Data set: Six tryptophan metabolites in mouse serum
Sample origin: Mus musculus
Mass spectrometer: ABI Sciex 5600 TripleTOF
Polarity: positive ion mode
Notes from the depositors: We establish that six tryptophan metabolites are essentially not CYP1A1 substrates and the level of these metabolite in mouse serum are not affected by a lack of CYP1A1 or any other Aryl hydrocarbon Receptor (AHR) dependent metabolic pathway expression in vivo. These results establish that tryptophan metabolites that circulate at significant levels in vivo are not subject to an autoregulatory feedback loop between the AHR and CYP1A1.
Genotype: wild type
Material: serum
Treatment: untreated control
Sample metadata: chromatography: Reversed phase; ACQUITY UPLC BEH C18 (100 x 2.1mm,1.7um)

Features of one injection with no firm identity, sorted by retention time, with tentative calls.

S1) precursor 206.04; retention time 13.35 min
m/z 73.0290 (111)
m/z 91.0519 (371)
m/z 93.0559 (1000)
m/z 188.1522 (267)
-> Likely inorganic or metal-containing ion. This scan alone may not settle the call. (p = 0.78)

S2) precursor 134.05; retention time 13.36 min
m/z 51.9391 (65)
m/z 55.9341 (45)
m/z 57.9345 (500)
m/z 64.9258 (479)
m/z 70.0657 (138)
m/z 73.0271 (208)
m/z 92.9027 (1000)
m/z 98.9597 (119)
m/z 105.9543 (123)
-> Likely inorganic or metal-containing ion. (p = 0.80)

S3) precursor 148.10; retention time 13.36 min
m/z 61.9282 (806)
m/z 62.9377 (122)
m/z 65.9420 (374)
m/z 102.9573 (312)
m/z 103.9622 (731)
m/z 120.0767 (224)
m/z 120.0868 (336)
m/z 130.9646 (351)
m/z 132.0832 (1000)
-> Likely inorganic or metal-containing ion. This scan alone may not settle the call. (p = 0.78)

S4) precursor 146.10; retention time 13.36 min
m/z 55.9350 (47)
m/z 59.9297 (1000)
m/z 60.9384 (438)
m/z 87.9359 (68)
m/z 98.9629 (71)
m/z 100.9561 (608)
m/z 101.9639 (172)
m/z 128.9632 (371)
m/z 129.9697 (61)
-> Likely inorganic or metal-containing ion. (p = 0.80)

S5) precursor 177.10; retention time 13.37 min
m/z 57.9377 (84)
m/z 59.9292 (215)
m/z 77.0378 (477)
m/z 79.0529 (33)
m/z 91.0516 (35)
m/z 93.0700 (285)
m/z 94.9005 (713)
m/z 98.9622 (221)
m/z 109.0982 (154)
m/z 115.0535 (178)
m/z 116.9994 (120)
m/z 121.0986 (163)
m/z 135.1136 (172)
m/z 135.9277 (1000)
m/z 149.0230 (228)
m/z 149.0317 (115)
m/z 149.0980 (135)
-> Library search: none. Formula: undetermined.

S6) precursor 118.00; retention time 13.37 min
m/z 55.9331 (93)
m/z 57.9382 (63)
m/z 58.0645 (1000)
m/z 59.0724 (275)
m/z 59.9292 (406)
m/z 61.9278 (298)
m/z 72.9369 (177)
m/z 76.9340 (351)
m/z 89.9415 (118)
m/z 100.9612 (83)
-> Likely inorganic or metal-containing ion. This scan alone may not settle the call. (p = 0.78)

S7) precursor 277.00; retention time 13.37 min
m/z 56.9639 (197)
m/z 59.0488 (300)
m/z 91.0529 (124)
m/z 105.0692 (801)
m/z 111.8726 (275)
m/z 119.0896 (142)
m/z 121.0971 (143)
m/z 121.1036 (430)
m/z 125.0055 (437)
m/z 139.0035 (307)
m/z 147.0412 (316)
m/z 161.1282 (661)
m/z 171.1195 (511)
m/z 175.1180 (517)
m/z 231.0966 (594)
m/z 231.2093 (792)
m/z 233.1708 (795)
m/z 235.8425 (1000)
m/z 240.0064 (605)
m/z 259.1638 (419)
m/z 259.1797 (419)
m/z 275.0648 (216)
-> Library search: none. Formula: undetermined.

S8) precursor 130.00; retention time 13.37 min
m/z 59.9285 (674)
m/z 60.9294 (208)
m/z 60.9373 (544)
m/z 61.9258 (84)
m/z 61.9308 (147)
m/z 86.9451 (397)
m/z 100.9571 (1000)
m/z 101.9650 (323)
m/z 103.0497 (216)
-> Likely inorganic or metal-containing ion. (p = 0.80)

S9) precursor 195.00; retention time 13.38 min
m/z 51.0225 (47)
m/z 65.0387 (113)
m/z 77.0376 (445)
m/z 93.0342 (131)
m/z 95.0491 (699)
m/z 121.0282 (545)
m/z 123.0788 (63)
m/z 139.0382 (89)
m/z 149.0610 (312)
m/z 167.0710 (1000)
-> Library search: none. Formula: undetermined.

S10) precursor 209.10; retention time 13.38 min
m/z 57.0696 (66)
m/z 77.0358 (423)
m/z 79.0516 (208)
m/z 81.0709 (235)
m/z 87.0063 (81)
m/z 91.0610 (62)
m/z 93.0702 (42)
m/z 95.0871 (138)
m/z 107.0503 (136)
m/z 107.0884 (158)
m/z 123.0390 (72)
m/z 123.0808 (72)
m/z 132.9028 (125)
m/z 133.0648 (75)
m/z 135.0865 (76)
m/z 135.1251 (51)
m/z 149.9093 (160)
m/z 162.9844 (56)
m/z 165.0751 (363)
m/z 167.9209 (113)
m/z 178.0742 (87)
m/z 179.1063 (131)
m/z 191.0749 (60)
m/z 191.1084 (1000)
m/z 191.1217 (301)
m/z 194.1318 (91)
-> Likely inorganic or metal-containing ion. This scan alone may not settle the call. (p = 0.78)

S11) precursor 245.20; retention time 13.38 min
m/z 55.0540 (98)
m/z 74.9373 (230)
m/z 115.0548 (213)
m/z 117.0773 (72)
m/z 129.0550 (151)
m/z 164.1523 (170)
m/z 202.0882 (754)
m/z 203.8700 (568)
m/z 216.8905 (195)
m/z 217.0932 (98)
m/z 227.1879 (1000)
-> Likely inorganic or metal-containing ion. This scan alone may not settle the call. (p = 0.78)

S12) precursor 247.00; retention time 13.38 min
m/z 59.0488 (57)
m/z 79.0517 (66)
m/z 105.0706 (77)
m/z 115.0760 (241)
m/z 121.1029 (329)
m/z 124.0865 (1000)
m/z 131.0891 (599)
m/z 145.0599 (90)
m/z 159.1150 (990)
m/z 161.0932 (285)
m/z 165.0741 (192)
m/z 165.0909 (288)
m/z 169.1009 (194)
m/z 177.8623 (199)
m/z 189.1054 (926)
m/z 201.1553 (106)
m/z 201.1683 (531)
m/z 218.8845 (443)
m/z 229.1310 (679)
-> Likely inorganic or metal-containing ion. This scan alone may not settle the call. (p = 0.78)

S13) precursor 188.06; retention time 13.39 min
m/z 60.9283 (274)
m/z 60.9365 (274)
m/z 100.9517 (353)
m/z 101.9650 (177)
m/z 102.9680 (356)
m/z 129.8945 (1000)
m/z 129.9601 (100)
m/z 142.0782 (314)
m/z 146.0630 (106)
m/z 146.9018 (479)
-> Likely inorganic or metal-containing ion. This scan alone may not settle the call. (p = 0.78)

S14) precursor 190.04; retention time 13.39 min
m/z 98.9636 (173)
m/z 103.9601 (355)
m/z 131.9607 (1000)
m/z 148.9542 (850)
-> Likely inorganic or metal-containing ion. This scan alone may not settle the call. (p = 0.78)

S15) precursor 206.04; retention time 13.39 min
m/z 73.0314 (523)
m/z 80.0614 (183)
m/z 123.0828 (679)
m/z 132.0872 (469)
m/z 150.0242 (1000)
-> Likely inorganic or metal-containing ion. This scan alone may not settle the call. (p = 0.78)

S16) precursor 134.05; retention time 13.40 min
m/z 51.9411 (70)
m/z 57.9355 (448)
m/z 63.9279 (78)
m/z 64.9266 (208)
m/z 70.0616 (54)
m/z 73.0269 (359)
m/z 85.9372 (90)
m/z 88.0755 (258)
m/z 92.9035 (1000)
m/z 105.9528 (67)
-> Likely inorganic or metal-containing ion. This scan alone may not settle the call. (p = 0.78)
